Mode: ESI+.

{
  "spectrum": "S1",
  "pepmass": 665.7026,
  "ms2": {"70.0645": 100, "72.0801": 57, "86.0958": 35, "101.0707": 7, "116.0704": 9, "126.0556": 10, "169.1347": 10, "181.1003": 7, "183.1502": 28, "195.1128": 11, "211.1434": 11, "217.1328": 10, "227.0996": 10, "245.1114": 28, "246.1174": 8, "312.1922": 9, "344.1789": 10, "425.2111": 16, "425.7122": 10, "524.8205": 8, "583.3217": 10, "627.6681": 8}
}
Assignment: By mass alone: 126.0556 C6H8NO2+, 116.0704 C5H10NO2+, 101.0707 C4H9N2O+. Eluted at 657 s.

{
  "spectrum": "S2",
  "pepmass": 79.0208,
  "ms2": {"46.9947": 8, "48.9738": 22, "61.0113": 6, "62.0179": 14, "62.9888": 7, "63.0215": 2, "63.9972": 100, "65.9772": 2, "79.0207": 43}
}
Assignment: [M+H]+ of C2H6OS, probably Dimethyl sulfoxide, C[S+](C)[O-]. Eluted at 657 s.
Peak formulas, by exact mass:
  79.0207 precursor
  61.0113 C2H5S+
  48.9738 HOS+
  46.9947 CH3S+
Chance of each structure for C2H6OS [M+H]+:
  Dimethyl sulfoxide, C[S+](C)[O-] (0.78)
  none of these (0.22)

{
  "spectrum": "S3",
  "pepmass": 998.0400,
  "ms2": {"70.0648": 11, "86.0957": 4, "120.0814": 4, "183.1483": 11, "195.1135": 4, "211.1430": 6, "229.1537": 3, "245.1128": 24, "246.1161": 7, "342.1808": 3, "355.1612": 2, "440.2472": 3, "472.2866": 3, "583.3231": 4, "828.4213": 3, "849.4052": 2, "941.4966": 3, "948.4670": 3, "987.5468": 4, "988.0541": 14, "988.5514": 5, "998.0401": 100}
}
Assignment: By mass alone: 120.0814 C8H10N+, 70.0648 C4H8N+. Possible markers: 70.0648 (proline immonium). Eluted at 658 s.

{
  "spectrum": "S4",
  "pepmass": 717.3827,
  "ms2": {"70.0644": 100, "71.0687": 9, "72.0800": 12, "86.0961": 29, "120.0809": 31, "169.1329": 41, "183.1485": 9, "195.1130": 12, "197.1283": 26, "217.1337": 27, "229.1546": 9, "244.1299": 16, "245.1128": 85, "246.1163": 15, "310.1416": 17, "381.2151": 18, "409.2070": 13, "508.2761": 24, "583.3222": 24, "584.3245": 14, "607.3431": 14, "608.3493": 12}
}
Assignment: By mass alone: 120.0809 C8H10N+, 86.0961 C5H12N+. Possible markers: 120.0809 (phenylalanine immonium), 86.0961 (leucine or isoleucine immonium). Eluted at 658 s.

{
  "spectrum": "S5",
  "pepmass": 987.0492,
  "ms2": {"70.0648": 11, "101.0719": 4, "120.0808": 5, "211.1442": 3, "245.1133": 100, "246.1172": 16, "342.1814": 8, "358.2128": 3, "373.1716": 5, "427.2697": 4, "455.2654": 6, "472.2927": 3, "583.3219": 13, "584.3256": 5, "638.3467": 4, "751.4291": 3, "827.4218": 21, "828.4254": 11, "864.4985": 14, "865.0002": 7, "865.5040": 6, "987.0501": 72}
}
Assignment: By mass alone: 120.0808 C8H10N+, 70.0648 C4H8N+. Eluted at 658 s.

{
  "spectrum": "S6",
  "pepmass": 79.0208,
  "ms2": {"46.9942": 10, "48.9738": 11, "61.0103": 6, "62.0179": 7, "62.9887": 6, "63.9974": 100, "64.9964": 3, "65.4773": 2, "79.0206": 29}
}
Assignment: [M+H]+ of C2H6OS, probably Dimethyl sulfoxide, C[S+](C)[O-]. Eluted at 658 s.
Peak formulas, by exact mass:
  79.0206 precursor
  61.0103 C2H5S+
  48.9738 HOS+
  46.9942 CH3S+
Chance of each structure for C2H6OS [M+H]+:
  Dimethyl sulfoxide, C[S+](C)[O-] (0.78)
  none of these (0.22)

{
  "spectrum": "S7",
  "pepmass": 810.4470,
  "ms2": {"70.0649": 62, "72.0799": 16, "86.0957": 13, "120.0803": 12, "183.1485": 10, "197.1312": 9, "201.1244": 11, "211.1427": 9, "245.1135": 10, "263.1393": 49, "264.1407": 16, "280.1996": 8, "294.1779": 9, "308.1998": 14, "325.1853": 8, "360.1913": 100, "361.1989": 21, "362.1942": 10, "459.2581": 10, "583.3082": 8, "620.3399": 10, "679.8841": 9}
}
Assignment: By mass alone: 120.0803 C8H10N+, 70.0649 C4H8N+. Possible markers: 70.0649 (proline immonium). Eluted at 659 s.

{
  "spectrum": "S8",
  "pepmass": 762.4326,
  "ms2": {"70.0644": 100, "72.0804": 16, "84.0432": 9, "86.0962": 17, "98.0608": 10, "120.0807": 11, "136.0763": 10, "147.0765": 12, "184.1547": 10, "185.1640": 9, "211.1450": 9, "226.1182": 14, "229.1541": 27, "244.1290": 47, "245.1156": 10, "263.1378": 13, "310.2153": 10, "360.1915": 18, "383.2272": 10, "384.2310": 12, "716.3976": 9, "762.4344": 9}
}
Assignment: Ion formula probably C44H56N7O5+. Eluted at 659 s.
Peak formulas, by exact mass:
  762.4344 precursor
  383.2272 C16H29N7O4+•
  360.1915 C19H26N3O4+
  263.1378 C12H17N5O2+•
  245.1156 C11H13N6O+
  244.1290 C10H18N3O4+
  229.1541 C11H21N2O3+
  226.1182 C10H16N3O3+
  211.1450 C11H19N2O2+
  147.0765 C5H11N2O3+
  136.0763 C8H10NO+
  120.0807 C8H10N+
  98.0608 C5H8NO+
  86.0962 C5H12N+
  72.0804 C4H10N+
  70.0644 C4H8N+

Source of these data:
Organism: Pseudomonas aeruginosa
Instrument: timsTOF Pro
Study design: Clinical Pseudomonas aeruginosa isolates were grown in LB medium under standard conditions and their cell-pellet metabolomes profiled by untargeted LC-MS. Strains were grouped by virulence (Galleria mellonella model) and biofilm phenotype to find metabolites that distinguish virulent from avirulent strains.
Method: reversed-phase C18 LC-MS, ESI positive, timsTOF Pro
Medium: LB medium
Time: grown to OD600 about 2
Material: bacterial cell pellet
Strain: isolate CH2682
Extract: methanol
Study: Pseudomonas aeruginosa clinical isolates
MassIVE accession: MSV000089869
